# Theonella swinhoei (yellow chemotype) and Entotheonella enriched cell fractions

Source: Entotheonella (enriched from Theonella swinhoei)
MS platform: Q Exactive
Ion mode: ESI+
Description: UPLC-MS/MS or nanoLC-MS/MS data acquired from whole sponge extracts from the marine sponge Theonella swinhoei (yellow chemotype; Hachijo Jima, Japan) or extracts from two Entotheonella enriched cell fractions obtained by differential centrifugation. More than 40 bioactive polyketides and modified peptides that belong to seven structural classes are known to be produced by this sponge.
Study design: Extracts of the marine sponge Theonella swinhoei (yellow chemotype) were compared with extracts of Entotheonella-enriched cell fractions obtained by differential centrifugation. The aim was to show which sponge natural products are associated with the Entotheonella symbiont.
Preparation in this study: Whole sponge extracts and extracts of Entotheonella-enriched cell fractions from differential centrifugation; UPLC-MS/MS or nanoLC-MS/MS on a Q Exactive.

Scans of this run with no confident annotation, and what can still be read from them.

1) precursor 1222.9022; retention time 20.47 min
92.0451 73
92.8960 37
93.0696 35
95.0850 244 C7H11+
97.1008 36
107.0847 58 C8H11+
109.1005 85 C8H13+
119.0850 37
121.1005 44 C9H13+
260.8082 37
307.2600 365 C20H35O2+
308.2632 50
309.2436 64
309.2756 999 C20H37O2+
310.2796 256
352.2255 35
372.3728 34
866.2815 39
1022.4601 48
ID: Ion C66H128NO18+, likely [2M+NH4]+ of C33H62O9; structure open. This ion alone may not settle the call.

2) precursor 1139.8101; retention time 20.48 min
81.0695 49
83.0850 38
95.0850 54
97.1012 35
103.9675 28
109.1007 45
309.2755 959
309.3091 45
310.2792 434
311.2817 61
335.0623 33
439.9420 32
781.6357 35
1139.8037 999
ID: Small ions: 95.0850 C7H11+, 81.0695 C6H9+.

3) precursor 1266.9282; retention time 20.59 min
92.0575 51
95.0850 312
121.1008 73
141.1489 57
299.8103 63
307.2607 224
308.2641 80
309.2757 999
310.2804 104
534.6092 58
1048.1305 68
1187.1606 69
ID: Small ions: 121.1008 C9H13+, 95.0850 C7H11+.

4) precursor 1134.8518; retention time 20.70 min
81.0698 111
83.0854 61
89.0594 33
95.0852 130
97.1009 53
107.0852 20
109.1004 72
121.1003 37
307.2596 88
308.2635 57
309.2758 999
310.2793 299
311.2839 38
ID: Small ions: 109.1004 C8H13+, 97.1009 C7H13+, 95.0852 C7H11+, 83.0854 C6H11+, 81.0698 C6H9+.

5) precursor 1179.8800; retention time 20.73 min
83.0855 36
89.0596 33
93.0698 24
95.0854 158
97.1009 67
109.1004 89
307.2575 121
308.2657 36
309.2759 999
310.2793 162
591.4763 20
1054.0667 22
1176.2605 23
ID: Small ions: 109.1004 C8H13+, 97.1009 C7H13+, 95.0854 C7H11+.

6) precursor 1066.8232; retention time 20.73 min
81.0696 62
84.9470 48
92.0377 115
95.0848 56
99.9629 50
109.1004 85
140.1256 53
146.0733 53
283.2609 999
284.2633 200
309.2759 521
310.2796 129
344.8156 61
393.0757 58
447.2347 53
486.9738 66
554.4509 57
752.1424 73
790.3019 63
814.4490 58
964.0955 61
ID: Small ions: 109.1004 C8H13+, 95.0848 C7H11+, 81.0696 C6H9+.

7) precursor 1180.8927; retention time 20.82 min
83.0853 82 C6H11+
89.0591 34
95.0852 164 C7H11+
97.1006 38
109.1005 44 C8H13+
133.1001 25
307.2606 107 C20H35O2+
309.2759 999 C20H37O2+
310.2788 222
311.2845 28
375.4301 21
472.3292 24
644.1595 23
686.7027 23
780.1844 22
1033.9574 27
1108.6102 30
1129.2020 25
1148.6609 28
1170.1953 24
ID: Best ion formula, uncertain: C64H126NO17+.
Possible structures for C64H122O17 [M+NH4]+ (probability): CCCCCCCCC=CCCCCCCCC(=O)OCCOCCOCCOCCOCCOCCOCCOCCOCCOCCOCCOCCOCCOCCOC(=O)CCCCCCCC=CCCCCCCCC (in silico), p=0.17; other, p=0.83

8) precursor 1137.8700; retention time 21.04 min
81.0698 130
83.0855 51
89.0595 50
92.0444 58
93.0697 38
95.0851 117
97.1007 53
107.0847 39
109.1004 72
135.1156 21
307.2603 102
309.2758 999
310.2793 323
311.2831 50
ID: Small ions: 109.1004 C8H13+, 97.1007 C7H13+, 95.0851 C7H11+, 83.0855 C6H11+, 81.0698 C6H9+.

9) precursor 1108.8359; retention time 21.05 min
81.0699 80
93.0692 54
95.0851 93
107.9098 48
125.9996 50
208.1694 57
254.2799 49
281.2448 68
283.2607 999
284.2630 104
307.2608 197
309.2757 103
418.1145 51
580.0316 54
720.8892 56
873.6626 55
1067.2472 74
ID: Small ions: 95.0851 C7H11+, 93.0692 C7H9+, 81.0699 C6H9+.

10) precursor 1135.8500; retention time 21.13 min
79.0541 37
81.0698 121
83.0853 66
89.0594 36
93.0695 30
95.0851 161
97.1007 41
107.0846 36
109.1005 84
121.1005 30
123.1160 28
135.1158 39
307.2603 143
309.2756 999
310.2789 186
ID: Small ions: 109.1005 C8H13+, 95.0851 C7H11+, 83.0853 C6H11+, 81.0698 C6H9+.

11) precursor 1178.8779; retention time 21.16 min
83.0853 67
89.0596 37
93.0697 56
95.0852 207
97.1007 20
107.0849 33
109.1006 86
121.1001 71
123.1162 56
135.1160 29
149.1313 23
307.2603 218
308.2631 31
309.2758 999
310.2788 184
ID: Small ions: 123.1162 C9H15+, 121.1001 C9H13+, 109.1006 C8H13+, 95.0852 C7H11+, 93.0697 C7H9+, 83.0853 C6H11+.

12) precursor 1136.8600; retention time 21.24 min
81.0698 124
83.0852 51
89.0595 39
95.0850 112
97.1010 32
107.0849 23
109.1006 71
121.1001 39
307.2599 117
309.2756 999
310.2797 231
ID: Small ions: 109.1006 C8H13+, 95.0850 C7H11+, 83.0852 C6H11+, 81.0698 C6H9+.

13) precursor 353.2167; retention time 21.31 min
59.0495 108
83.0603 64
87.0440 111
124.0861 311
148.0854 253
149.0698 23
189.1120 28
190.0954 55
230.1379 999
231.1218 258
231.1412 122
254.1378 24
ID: Small ions: 148.0854 C8H10N3+, 124.0861 C6H10N3+, 87.0440 C4H7O2+, 83.0603 C4H7N2+, 59.0495 C3H7O+.

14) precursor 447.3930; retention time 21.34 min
57.0702 325 C4H9+
71.0857 274 C5H11+
82.9891 999 H4O3P+
85.1011 228 C6H13+
120.0039 22
149.0214 27
197.8632 25
379.7030 24
434.1660 27
ID: Ion C26H56O3P+, likely [M+H]+ of C26H55O3P; structure open.
Possible structures for C26H55O3P [M+H]+ (probability): ditridecyl hydrogen phosphite, CCCCCCCCCCCCCOP(O)OCCCCCCCCCCCCC, p=0.30; bis(11-methyldodecyl) hydrogen phosphite, CC(C)CCCCCCCCCCOP(O)OCCCCCCCCCCC(C)C, p=0.07; octyl bis(3,5,5-trimethylhexyl) phosphite, CCCCCCCCOP(OCCC(C)CC(C)(C)C)OCCC(C)CC(C)(C)C, p=0.04; decyl dioctyl phosphite, CCCCCCCCCCOP(OCCCCCCCC)OCCCCCCCC, p=0.04; CC(C)CCCCCCCOP(OCCCCCC(C)C)OCCCCCC(C)C (in silico), p=0.03; other, p=0.52

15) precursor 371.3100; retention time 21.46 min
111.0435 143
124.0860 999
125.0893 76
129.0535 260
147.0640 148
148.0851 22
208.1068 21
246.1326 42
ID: Small ions: 129.0535 C6H9O3+, 124.0860 C6H10N3+, 111.0435 C6H7O2+.

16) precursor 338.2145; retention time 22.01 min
59.0494 292 C3H7O+
87.0438 341 C4H7O2+
101.0593 999 C5H9O2+
102.0627 62
115.0744 45 C6H11O2+
127.1275 30
321.0575 30
ID: Best ion formula, uncertain: C15H32NO7+.
Possible structures for C15H28O7 [M+NH4]+ (probability): 2-[2-[2-(2-acetyloxypropoxy)propoxy]propoxy]ethyl acetate, CC(=O)OCCOCC(C)OCC(C)OCC(C)OC(C)=O, p=0.15; other, p=0.85
